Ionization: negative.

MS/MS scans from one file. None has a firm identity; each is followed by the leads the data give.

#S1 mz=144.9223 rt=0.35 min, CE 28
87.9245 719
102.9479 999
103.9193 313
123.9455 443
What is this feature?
Likely inorganic or metal-containing ion. Confidence 0.65.

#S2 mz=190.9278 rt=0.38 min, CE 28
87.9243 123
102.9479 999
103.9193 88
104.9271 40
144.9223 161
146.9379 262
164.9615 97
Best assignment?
Likely inorganic or metal-containing ion. Confidence 0.80.

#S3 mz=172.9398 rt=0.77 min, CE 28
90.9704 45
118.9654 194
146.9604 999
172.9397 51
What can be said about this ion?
Reads as calcium adduct ion (CaC3HO6-). Confidence 0.56.

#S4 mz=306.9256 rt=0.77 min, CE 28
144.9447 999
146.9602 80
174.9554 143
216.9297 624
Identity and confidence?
Likely inorganic or metal-containing ion. Confidence 0.65.

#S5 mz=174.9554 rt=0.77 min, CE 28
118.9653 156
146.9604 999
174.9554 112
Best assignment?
Likely inorganic or metal-containing ion. Confidence 0.80.

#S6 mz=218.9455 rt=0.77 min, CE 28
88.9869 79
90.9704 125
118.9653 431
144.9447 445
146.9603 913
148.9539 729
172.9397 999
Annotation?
Likely inorganic or metal-containing ion. Confidence 0.80.

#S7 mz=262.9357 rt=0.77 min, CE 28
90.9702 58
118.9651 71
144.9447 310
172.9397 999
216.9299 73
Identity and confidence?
Likely inorganic or metal-containing ion. Confidence 0.80.

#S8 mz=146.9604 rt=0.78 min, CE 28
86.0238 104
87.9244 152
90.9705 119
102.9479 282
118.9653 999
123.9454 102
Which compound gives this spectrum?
Likely inorganic or metal-containing ion. Confidence 0.80.

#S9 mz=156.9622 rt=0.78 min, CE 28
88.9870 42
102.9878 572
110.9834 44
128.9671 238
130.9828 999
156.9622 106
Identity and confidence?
Likely inorganic or metal-containing ion. Confidence 0.65.

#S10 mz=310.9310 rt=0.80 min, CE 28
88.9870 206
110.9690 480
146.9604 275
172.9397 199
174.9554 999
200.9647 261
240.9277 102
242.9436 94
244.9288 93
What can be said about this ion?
Likely inorganic or metal-containing ion. Confidence 0.65.

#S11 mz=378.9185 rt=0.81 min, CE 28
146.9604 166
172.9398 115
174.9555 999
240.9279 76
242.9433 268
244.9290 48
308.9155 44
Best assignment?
Likely inorganic or metal-containing ion. Confidence 0.80.

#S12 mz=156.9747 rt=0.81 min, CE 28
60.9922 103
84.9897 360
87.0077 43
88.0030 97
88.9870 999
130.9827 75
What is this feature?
Reads as magnesium adduct ion (MgC5H2O3Na-). Confidence 0.51.

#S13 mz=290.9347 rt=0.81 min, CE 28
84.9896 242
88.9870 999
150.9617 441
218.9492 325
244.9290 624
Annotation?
Likely inorganic or metal-containing ion. Confidence 0.65.

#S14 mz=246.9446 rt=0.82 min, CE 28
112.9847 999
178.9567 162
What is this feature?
Likely inorganic or metal-containing ion. Confidence 0.65.

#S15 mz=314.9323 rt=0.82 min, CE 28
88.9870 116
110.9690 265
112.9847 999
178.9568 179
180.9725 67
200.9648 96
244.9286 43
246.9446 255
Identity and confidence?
Likely inorganic or metal-containing ion. Confidence 0.80.

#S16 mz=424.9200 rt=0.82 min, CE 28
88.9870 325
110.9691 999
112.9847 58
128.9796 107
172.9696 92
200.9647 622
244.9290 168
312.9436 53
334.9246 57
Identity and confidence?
Likely inorganic or metal-containing ion. Confidence 0.80.
